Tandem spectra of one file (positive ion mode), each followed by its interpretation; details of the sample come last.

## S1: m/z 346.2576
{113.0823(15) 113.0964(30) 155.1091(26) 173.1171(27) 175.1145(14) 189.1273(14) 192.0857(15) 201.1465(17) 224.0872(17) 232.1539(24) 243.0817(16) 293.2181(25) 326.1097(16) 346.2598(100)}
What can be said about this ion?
Tentative composition C18H36NO5+. The call may need more than this one scan. Retention time: 214 s.

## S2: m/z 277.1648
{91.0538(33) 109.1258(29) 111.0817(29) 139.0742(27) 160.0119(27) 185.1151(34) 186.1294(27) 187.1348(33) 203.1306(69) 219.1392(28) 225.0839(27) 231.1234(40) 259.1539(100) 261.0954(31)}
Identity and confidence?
Neutral losses: H2O to 259.1539, C2H6O to 231.1234. Tentative formulas, best first: C14H21N4O2+ (score 0.28, explains 55%). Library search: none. Retention time: 219 s.

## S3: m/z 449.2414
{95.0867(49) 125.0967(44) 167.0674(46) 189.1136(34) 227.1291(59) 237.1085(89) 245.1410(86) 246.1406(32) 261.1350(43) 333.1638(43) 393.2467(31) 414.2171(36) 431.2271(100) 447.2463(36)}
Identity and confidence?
By mass alone: 95.0867 C7H11+. Tentative formulas, best first: C22H33N4O6+ (score 0.08, explains 83%). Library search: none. Retention time: 226 s.

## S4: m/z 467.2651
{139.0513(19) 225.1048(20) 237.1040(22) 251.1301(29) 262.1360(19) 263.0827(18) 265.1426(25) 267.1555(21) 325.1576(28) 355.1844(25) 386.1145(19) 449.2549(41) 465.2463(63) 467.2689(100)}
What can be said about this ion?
Neutral losses: H2O to 449.2549. Tentative formulas, best first: C26H35N4O4+ (score 0.41, explains 87%). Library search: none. Retention time: 233 s.

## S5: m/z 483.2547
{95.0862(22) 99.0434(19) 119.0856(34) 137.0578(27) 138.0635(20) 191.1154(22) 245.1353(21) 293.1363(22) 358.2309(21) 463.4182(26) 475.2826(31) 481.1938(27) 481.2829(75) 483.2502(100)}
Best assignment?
By mass alone: 95.0862 C7H11+. Formula: undetermined. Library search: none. Retention time: 254 s.

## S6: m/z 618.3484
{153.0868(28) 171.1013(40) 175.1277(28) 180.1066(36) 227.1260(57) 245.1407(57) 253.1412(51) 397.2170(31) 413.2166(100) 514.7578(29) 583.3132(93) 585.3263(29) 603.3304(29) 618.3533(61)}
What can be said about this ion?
Neutral losses: H2O + NH3 to 583.3132. Formula: undetermined. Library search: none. Retention time: 305 s.

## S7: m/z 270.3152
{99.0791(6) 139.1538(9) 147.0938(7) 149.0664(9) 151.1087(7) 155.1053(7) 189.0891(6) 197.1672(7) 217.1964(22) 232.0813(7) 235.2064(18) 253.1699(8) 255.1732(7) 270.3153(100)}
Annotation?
Tentative composition C18H40N+. A better scan would help confirm this. Retention time: 331 s.

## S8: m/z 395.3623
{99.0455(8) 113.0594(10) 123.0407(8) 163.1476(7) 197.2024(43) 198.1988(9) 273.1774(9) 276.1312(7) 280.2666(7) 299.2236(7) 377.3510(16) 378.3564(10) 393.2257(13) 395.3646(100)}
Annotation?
Neutral losses: H2O to 377.3510. Formula: undetermined. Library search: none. Retention time: 333 s.

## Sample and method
Source: Homo sapiens
Acquired on: maXis
Preparation in this study: Swabs extracted in 50:50 ethanol-water, dried and resuspended with internal standards; UPLC C18 reverse phase, Maxis Impact II QTOF, positive ESI, data-dependent MS/MS.
Sample metadata: method: reverse phase C18, positive ESI, Maxis Impact II; material: skin swab, lower back; time: Week 8; clinical group: healthy
Data set: Lululemon clothes study
Accession: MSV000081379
